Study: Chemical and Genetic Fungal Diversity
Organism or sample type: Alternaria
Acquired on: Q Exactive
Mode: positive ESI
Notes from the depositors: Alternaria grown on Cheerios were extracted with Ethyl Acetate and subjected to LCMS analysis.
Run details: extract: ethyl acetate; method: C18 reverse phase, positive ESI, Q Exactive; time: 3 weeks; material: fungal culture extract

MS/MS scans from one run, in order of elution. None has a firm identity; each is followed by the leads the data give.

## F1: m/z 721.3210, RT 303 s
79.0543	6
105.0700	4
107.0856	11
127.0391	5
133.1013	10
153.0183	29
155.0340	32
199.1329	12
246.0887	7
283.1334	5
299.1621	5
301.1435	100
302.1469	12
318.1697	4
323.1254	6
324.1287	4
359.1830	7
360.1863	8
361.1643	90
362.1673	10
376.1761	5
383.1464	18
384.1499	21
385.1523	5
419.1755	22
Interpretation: The ion at 361.1643 would be the monomer if this is a proton-bound dimer. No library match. Formula: undetermined. By mass alone: 155.0340 C7H7O4+, 133.1013 C10H13+, 107.0856 C8H11+, 79.0543 C6H7+.

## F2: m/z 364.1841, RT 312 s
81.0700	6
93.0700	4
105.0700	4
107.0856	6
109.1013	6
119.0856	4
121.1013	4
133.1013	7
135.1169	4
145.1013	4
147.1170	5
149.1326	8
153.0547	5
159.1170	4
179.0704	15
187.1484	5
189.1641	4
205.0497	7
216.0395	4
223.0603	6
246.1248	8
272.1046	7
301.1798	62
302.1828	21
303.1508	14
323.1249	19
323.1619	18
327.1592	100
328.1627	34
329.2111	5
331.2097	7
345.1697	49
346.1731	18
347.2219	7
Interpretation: C20H27O6+; most likely C20H26O6 as [M+H]+. No structure assigned. What was isolated is the M+1 isotope of that ion. Confidence 0.83.

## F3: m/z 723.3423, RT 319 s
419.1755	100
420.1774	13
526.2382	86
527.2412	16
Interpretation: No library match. Tentative formulas, best first: C38H51N4O8S+ (100% of fragment height).

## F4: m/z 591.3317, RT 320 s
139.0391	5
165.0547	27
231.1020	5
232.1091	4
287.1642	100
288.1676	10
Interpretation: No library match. Tentative formulas, best first: C36H47O7+ (93% of fragment height).

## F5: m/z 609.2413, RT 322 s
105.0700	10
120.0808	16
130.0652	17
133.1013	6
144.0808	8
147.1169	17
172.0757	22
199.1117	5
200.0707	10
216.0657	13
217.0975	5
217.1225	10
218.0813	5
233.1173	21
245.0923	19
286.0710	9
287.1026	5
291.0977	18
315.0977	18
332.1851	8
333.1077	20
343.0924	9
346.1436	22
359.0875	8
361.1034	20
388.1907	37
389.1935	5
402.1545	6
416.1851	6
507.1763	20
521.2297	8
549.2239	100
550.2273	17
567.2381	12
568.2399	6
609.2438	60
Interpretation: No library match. Formula: undetermined. By mass alone: 147.1169 C11H15+, 144.0808 C10H10N+, 133.1013 C10H13+, 130.0652 C9H8N+, 120.0808 C8H10N+, 105.0700 C8H9+.

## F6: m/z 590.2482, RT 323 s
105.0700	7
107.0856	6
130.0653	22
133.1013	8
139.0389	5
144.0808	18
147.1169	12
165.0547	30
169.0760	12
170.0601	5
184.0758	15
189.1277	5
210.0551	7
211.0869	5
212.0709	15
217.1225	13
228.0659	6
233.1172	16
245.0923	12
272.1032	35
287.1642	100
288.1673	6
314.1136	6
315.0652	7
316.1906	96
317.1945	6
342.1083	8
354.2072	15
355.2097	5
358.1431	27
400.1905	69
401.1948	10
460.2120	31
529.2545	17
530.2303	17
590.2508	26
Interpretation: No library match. Formula: undetermined. By mass alone: 147.1169 C11H15+, 144.0808 C10H10N+, 133.1013 C10H13+, 130.0653 C9H8N+, 107.0856 C8H11+, 105.0700 C8H9+.

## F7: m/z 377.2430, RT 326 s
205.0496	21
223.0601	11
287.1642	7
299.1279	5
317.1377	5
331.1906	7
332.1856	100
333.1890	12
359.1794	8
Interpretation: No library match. Tentative formulas, best first: C21H33N2O4+ (63% of fragment height). Losses from the precursor: C2H7N to 332.1856.

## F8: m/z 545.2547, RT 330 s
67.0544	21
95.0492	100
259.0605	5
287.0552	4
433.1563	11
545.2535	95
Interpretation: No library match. Formula: undetermined. By mass alone: 95.0492 C6H7O+, 67.0544 C5H7+.
